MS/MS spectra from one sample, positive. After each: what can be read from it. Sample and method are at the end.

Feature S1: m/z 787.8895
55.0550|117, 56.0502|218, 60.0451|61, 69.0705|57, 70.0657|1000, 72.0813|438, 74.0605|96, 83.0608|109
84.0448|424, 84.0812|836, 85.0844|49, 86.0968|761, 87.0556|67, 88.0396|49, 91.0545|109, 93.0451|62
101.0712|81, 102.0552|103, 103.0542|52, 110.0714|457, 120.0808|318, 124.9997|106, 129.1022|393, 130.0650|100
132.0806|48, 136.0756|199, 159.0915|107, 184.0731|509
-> Fragments with one fitting formula: 159.0915 C10H11N2+, 130.0650 C9H8N+, 120.0808 C8H10N+, 110.0714 C5H8N3+, 103.0542 C8H7+, 102.0552 C4H8NO2+, 101.0712 C4H9N2O+, 93.0451 C5H5N2+, 91.0545 C7H7+, 87.0556 C3H7N2O+, 86.0968 C5H12N+, 84.0812 C5H10N+, 84.0448 C4H6NO+, 83.0608 C4H7N2+, 74.0605 C3H8NO+, 72.0813 C4H10N+, 70.0657 C4H8N+, 69.0705 C5H9+, 60.0451 C2H6NO+, 56.0502 C3H6N+, 55.0550 C4H7+. Often a marker: 120.0808 (phenylalanine immonium), 110.0714 (histidine immonium), 84.0812 (lysine or pipecolate immonium); isomers are possible. It comes off at 358 s.

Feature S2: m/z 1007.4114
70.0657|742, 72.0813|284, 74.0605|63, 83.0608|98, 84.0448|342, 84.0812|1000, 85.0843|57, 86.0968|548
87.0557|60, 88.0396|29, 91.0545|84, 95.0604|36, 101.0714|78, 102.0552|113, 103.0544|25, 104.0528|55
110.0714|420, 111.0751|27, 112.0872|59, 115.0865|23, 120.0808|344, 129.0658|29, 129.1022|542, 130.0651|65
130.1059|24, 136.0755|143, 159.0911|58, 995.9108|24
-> Fragments with one fitting formula: 130.0651 C9H8N+, 120.0808 C8H10N+, 112.0872 C5H10N3+, 110.0714 C5H8N3+, 102.0552 C4H8NO2+, 101.0714 C4H9N2O+, 91.0545 C7H7+, 87.0557 C3H7N2O+, 86.0968 C5H12N+, 84.0812 C5H10N+, 84.0448 C4H6NO+, 83.0608 C4H7N2+, 74.0605 C3H8NO+, 72.0813 C4H10N+, 70.0657 C4H8N+. Often a marker: 120.0808 (phenylalanine immonium), 110.0714 (histidine immonium), 86.0968 (leucine or isoleucine immonium); isomers are possible. It comes off at 366 s.

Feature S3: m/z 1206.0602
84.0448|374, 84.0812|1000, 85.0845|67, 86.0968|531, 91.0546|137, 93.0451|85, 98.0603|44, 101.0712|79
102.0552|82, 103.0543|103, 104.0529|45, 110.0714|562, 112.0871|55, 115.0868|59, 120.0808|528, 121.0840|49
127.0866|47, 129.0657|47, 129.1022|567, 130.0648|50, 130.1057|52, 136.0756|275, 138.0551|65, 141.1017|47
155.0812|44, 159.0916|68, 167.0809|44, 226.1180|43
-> Fragments with one fitting formula: 159.0916 C10H11N2+, 138.0551 C7H8NO2+, 130.0648 C9H8N+, 120.0808 C8H10N+, 115.0868 C5H11N2O+, 112.0871 C5H10N3+, 110.0714 C5H8N3+, 103.0543 C8H7+, 102.0552 C4H8NO2+, 101.0712 C4H9N2O+, 93.0451 C5H5N2+, 91.0546 C7H7+, 86.0968 C5H12N+, 84.0812 C5H10N+, 84.0448 C4H6NO+. Often a marker: 120.0808 (phenylalanine immonium), 110.0714 (histidine immonium), 86.0968 (leucine or isoleucine immonium); isomers are possible. It comes off at 358 s.

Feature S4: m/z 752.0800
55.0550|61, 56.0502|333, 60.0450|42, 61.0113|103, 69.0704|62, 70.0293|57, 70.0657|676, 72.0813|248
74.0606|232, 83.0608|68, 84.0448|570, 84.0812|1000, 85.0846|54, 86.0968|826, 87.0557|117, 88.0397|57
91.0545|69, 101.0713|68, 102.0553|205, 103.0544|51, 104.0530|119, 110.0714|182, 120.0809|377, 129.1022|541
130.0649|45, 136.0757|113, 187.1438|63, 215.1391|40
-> Fragments with one fitting formula: 120.0809 C8H10N+, 110.0714 C5H8N3+, 103.0544 C8H7+, 102.0553 C4H8NO2+, 101.0713 C4H9N2O+, 91.0545 C7H7+, 88.0397 C3H6NO2+, 87.0557 C3H7N2O+, 86.0968 C5H12N+, 84.0812 C5H10N+, 84.0448 C4H6NO+, 83.0608 C4H7N2+, 74.0606 C3H8NO+, 72.0813 C4H10N+, 70.0657 C4H8N+, 70.0293 C3H4NO+, 69.0704 C5H9+, 56.0502 C3H6N+, 55.0550 C4H7+. Often a marker: 120.0809 (phenylalanine immonium), 110.0714 (histidine immonium), 86.0968 (leucine or isoleucine immonium); isomers are possible. It comes off at 365 s.

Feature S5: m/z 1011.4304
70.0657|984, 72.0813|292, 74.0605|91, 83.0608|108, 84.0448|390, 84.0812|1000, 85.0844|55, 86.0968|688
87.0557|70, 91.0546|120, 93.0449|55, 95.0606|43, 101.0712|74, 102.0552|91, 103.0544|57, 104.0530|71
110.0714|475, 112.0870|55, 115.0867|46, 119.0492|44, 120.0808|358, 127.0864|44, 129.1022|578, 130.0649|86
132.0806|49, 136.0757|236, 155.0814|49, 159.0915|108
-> Fragments with one fitting formula: 159.0915 C10H11N2+, 130.0649 C9H8N+, 120.0808 C8H10N+, 112.0870 C5H10N3+, 110.0714 C5H8N3+, 103.0544 C8H7+, 102.0552 C4H8NO2+, 101.0712 C4H9N2O+, 93.0449 C5H5N2+, 91.0546 C7H7+, 87.0557 C3H7N2O+, 86.0968 C5H12N+, 84.0812 C5H10N+, 84.0448 C4H6NO+, 83.0608 C4H7N2+, 74.0605 C3H8NO+, 72.0813 C4H10N+, 70.0657 C4H8N+. Often a marker: 120.0808 (phenylalanine immonium), 110.0714 (histidine immonium), 86.0968 (leucine or isoleucine immonium); isomers are possible. It comes off at 353 s.

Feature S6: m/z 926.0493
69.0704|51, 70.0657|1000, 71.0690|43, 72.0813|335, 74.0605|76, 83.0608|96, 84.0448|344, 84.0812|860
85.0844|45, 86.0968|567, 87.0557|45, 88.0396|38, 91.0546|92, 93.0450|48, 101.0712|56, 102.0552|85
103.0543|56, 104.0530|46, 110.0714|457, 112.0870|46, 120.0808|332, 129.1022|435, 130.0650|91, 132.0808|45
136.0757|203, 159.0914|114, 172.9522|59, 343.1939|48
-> Fragments with one fitting formula: 159.0914 C10H11N2+, 130.0650 C9H8N+, 120.0808 C8H10N+, 110.0714 C5H8N3+, 103.0543 C8H7+, 102.0552 C4H8NO2+, 101.0712 C4H9N2O+, 91.0546 C7H7+, 86.0968 C5H12N+, 84.0812 C5H10N+, 84.0448 C4H6NO+, 83.0608 C4H7N2+, 74.0605 C3H8NO+, 72.0813 C4H10N+, 70.0657 C4H8N+, 69.0704 C5H9+. Often a marker: 120.0808 (phenylalanine immonium), 110.0714 (histidine immonium), 86.0968 (leucine or isoleucine immonium); isomers are possible. It comes off at 359 s.

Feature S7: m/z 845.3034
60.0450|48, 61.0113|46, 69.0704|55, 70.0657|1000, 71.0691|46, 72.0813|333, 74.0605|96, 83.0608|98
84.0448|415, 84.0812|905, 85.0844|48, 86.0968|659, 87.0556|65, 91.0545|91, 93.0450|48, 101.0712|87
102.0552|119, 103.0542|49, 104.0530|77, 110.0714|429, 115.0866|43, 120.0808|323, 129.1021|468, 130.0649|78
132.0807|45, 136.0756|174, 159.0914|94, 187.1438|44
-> Fragments with one fitting formula: 159.0914 C10H11N2+, 130.0649 C9H8N+, 120.0808 C8H10N+, 110.0714 C5H8N3+, 102.0552 C4H8NO2+, 101.0712 C4H9N2O+, 91.0545 C7H7+, 87.0556 C3H7N2O+, 86.0968 C5H12N+, 84.0812 C5H10N+, 84.0448 C4H6NO+, 83.0608 C4H7N2+, 74.0605 C3H8NO+, 72.0813 C4H10N+, 70.0657 C4H8N+, 69.0704 C5H9+. Often a marker: 120.0808 (phenylalanine immonium), 110.0714 (histidine immonium), 84.0812 (lysine or pipecolate immonium); isomers are possible. It comes off at 354 s.

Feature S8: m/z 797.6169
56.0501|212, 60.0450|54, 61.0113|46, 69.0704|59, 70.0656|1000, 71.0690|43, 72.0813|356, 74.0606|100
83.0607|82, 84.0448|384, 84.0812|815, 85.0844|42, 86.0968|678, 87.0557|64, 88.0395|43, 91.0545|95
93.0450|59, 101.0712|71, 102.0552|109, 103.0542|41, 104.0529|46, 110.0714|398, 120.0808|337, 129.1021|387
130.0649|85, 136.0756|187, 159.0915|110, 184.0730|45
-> Fragments with one fitting formula: 159.0915 C10H11N2+, 130.0649 C9H8N+, 120.0808 C8H10N+, 110.0714 C5H8N3+, 102.0552 C4H8NO2+, 101.0712 C4H9N2O+, 93.0450 C5H5N2+, 91.0545 C7H7+, 87.0557 C3H7N2O+, 86.0968 C5H12N+, 84.0812 C5H10N+, 84.0448 C4H6NO+, 83.0607 C4H7N2+, 74.0606 C3H8NO+, 72.0813 C4H10N+, 70.0656 C4H8N+, 69.0704 C5H9+, 60.0450 C2H6NO+, 56.0501 C3H6N+. Often a marker: 120.0808 (phenylalanine immonium), 110.0714 (histidine immonium), 84.0812 (lysine or pipecolate immonium); isomers are possible. It comes off at 354 s.

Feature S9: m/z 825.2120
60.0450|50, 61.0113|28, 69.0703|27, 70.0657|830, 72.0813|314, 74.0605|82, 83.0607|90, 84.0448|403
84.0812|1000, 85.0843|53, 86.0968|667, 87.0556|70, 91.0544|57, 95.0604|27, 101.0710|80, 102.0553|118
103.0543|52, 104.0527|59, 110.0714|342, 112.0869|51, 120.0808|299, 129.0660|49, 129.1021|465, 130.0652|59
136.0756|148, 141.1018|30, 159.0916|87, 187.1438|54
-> Fragments with one fitting formula: 159.0916 C10H11N2+, 130.0652 C9H8N+, 120.0808 C8H10N+, 112.0869 C5H10N3+, 110.0714 C5H8N3+, 103.0543 C8H7+, 102.0553 C4H8NO2+, 101.0710 C4H9N2O+, 91.0544 C7H7+, 87.0556 C3H7N2O+, 86.0968 C5H12N+, 84.0812 C5H10N+, 84.0448 C4H6NO+, 83.0607 C4H7N2+, 74.0605 C3H8NO+, 72.0813 C4H10N+, 70.0657 C4H8N+, 60.0450 C2H6NO+. Often a marker: 120.0808 (phenylalanine immonium), 110.0714 (histidine immonium), 86.0968 (leucine or isoleucine immonium); isomers are possible. It comes off at 367 s.

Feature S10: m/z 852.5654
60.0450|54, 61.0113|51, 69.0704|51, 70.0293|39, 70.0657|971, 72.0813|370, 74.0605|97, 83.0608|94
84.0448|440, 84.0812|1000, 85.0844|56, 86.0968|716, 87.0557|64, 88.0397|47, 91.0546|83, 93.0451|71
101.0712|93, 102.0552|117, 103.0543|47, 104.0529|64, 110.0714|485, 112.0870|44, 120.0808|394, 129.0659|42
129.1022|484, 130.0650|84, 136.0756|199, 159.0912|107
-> Fragments with one fitting formula: 159.0912 C10H11N2+, 130.0650 C9H8N+, 120.0808 C8H10N+, 110.0714 C5H8N3+, 102.0552 C4H8NO2+, 101.0712 C4H9N2O+, 93.0451 C5H5N2+, 91.0546 C7H7+, 87.0557 C3H7N2O+, 86.0968 C5H12N+, 84.0812 C5H10N+, 84.0448 C4H6NO+, 83.0608 C4H7N2+, 74.0605 C3H8NO+, 72.0813 C4H10N+, 70.0657 C4H8N+, 69.0704 C5H9+, 60.0450 C2H6NO+. Often a marker: 120.0808 (phenylalanine immonium), 110.0714 (histidine immonium), 86.0968 (leucine or isoleucine immonium); isomers are possible. It comes off at 362 s.

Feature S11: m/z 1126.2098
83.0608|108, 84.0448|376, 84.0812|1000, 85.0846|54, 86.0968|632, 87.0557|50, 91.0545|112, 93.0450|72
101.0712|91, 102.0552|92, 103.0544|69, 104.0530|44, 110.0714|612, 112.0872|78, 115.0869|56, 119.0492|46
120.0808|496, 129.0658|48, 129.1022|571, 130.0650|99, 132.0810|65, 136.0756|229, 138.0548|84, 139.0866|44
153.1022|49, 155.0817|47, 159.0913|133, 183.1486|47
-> Fragments with one fitting formula: 159.0913 C10H11N2+, 132.0810 C9H10N+, 130.0650 C9H8N+, 120.0808 C8H10N+, 115.0869 C5H11N2O+, 112.0872 C5H10N3+, 110.0714 C5H8N3+, 103.0544 C8H7+, 102.0552 C4H8NO2+, 101.0712 C4H9N2O+, 93.0450 C5H5N2+, 91.0545 C7H7+, 87.0557 C3H7N2O+, 86.0968 C5H12N+, 84.0812 C5H10N+, 84.0448 C4H6NO+, 83.0608 C4H7N2+. Often a marker: 120.0808 (phenylalanine immonium), 110.0714 (histidine immonium), 86.0968 (leucine or isoleucine immonium); isomers are possible. It comes off at 355 s.

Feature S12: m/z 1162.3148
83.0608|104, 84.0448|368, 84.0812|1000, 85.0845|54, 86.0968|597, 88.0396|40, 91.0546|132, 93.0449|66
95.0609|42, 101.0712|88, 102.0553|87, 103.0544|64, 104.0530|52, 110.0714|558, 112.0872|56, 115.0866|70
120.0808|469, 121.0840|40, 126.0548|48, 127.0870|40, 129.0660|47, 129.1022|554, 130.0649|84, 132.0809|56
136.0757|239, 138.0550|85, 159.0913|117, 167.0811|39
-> Fragments with one fitting formula: 159.0913 C10H11N2+, 132.0809 C9H10N+, 130.0649 C9H8N+, 120.0808 C8H10N+, 115.0866 C5H11N2O+, 112.0872 C5H10N3+, 110.0714 C5H8N3+, 103.0544 C8H7+, 102.0553 C4H8NO2+, 101.0712 C4H9N2O+, 93.0449 C5H5N2+, 91.0546 C7H7+, 86.0968 C5H12N+, 84.0812 C5H10N+, 84.0448 C4H6NO+, 83.0608 C4H7N2+. Often a marker: 120.0808 (phenylalanine immonium), 110.0714 (histidine immonium), 86.0968 (leucine or isoleucine immonium); isomers are possible. It comes off at 355 s.

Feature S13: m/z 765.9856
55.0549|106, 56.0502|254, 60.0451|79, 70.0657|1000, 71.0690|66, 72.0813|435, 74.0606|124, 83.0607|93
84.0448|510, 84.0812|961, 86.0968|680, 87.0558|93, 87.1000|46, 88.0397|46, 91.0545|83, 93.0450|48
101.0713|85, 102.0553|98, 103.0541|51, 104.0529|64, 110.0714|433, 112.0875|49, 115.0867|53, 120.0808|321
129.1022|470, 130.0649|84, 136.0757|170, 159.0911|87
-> Fragments with one fitting formula: 130.0649 C9H8N+, 120.0808 C8H10N+, 115.0867 C5H11N2O+, 110.0714 C5H8N3+, 103.0541 C8H7+, 102.0553 C4H8NO2+, 101.0713 C4H9N2O+, 91.0545 C7H7+, 87.0558 C3H7N2O+, 86.0968 C5H12N+, 84.0812 C5H10N+, 84.0448 C4H6NO+, 83.0607 C4H7N2+, 74.0606 C3H8NO+, 72.0813 C4H10N+, 70.0657 C4H8N+, 60.0451 C2H6NO+, 56.0502 C3H6N+, 55.0549 C4H7+. Often a marker: 120.0808 (phenylalanine immonium), 110.0714 (histidine immonium), 86.0968 (leucine or isoleucine immonium); isomers are possible. It comes off at 364 s.

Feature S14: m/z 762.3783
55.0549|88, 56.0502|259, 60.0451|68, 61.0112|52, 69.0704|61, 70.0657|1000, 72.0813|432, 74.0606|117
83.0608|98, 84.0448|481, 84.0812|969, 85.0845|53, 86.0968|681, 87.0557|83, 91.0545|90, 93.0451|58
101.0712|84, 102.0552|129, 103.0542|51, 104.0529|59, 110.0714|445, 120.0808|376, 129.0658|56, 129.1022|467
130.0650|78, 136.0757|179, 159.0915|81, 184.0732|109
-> Fragments with one fitting formula: 159.0915 C10H11N2+, 130.0650 C9H8N+, 129.0658 C5H9N2O2+, 120.0808 C8H10N+, 110.0714 C5H8N3+, 103.0542 C8H7+, 102.0552 C4H8NO2+, 101.0712 C4H9N2O+, 93.0451 C5H5N2+, 91.0545 C7H7+, 87.0557 C3H7N2O+, 86.0968 C5H12N+, 84.0812 C5H10N+, 84.0448 C4H6NO+, 83.0608 C4H7N2+, 74.0606 C3H8NO+, 72.0813 C4H10N+, 70.0657 C4H8N+, 69.0704 C5H9+, 60.0451 C2H6NO+, 56.0502 C3H6N+, 55.0549 C4H7+. Often a marker: 120.0808 (phenylalanine immonium), 110.0714 (histidine immonium), 84.0812 (lysine or pipecolate immonium); isomers are possible. It comes off at 364 s.

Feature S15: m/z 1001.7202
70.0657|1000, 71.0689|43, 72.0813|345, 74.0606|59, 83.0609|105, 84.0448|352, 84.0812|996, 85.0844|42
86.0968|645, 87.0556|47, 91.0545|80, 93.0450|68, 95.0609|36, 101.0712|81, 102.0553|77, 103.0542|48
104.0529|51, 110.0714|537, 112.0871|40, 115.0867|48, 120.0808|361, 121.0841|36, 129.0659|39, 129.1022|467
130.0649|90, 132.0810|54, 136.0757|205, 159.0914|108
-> Fragments with one fitting formula: 159.0914 C10H11N2+, 132.0810 C9H10N+, 130.0649 C9H8N+, 120.0808 C8H10N+, 110.0714 C5H8N3+, 102.0553 C4H8NO2+, 101.0712 C4H9N2O+, 93.0450 C5H5N2+, 91.0545 C7H7+, 86.0968 C5H12N+, 84.0812 C5H10N+, 84.0448 C4H6NO+, 83.0609 C4H7N2+, 74.0606 C3H8NO+, 72.0813 C4H10N+, 70.0657 C4H8N+. Often a marker: 120.0808 (phenylalanine immonium), 110.0714 (histidine immonium), 86.0968 (leucine or isoleucine immonium); isomers are possible. It comes off at 361 s.

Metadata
Species: Mus musculus
Acquired on: Q Exactive Plus
Study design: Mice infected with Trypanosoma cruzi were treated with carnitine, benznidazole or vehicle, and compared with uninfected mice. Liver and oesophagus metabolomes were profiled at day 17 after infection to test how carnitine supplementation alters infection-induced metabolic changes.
Sample: material: oesophagus; method: C8 column, positive mode, Q Exactive Plus; strain: C3H/HeJ; time: 17 days after infection; health: acute Chagas disease; treatment: infected, vehicle (water)
Data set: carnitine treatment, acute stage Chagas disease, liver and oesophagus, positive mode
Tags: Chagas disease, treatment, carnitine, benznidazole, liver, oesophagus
